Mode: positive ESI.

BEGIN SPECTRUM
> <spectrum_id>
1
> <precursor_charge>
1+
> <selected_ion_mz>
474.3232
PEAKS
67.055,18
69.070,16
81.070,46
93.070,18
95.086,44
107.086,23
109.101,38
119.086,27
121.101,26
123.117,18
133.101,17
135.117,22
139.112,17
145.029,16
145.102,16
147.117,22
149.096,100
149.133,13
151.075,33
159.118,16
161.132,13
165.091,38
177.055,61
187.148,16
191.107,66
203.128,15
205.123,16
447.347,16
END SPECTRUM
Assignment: By mass alone: 161.132 C12H17+, 159.118 C12H15+, 149.133 C11H17+, 149.096 C10H13O+, 147.117 C11H15+, 145.102 C11H13+, 135.117 C10H15+, 133.101 C10H13+, 123.117 C9H15+, 121.101 C9H13+, 119.086 C9H11+, 109.101 C8H13+, 107.086 C8H11+, 95.086 C7H11+, 93.070 C7H9+, 81.070 C6H9+, 69.070 C5H9+, 67.055 C5H7+. Candidate ion formulas, none certain: C25H48NO5S+ (score 0.37, explains 100%); C28H44NO5+ (score 0.19, explains 100%). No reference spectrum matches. RT = 5.1 min

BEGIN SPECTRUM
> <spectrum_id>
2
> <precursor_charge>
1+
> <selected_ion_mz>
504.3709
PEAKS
59.050,7 "C3H7O+"
67.055,7 "C5H7+"
69.070,7 "C5H9+"
81.070,14 "C6H9+"
86.097,29
95.085,12 "C7H11+"
104.107,46
107.086,13 "C8H11+"
109.101,15 "C8H13+"
119.086,7 "C9H11+"
121.101,10 "C9H13+"
125.000,12
133.101,9 "C10H13+"
135.117,9 "C10H15+"
145.029,17 "C9H5O2+"
145.101,7 "C11H13+"
147.117,6 "C11H15+"
149.096,51 "C10H13O+"
151.076,18 "C9H11O2+"
161.133,6 "C12H17+"
177.055,100 "C10H9O3+"
178.059,11
181.026,9
184.073,19 "C9H12O4+•"
189.127,19 "C13H17O+"
191.106,20 "C12H15O2+"
235.169,7 "C15H23O2+"
264.269,8 "C18H34N+"
END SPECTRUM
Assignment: Tentative composition C30H50NO5+. This ion alone may not settle the call. Estimated probability 0.57. RT = 5.1 min

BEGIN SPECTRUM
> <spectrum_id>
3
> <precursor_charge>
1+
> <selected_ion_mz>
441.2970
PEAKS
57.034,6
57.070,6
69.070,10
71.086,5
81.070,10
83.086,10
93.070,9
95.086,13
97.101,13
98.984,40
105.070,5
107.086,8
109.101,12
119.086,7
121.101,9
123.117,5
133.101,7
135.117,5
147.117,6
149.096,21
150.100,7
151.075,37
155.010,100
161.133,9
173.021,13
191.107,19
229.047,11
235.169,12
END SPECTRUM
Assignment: By mass alone: 161.133 C12H17+, 149.096 C10H13O+, 147.117 C11H15+, 135.117 C10H15+, 133.101 C10H13+, 123.117 C9H15+, 121.101 C9H13+, 119.086 C9H11+, 109.101 C8H13+, 107.086 C8H11+, 105.070 C8H9+, 97.101 C7H13+, 95.086 C7H11+, 93.070 C7H9+, 83.086 C6H11+, 81.070 C6H9+, 69.070 C5H9+, 57.070 C4H9+, 57.034 C3H5O+. Candidate ion formulas, none certain: C21H46O7P+ (score 0.12, explains 97%). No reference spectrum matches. RT = 5.1 min

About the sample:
Source: Mus musculus
MS platform: Q Exactive
Preparation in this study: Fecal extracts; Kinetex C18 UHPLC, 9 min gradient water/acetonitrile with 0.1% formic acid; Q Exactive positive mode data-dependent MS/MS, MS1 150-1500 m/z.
Strain: C57BL/6N
Method: C18 UHPLC, Q Exactive, positive mode
Material: feces
Title: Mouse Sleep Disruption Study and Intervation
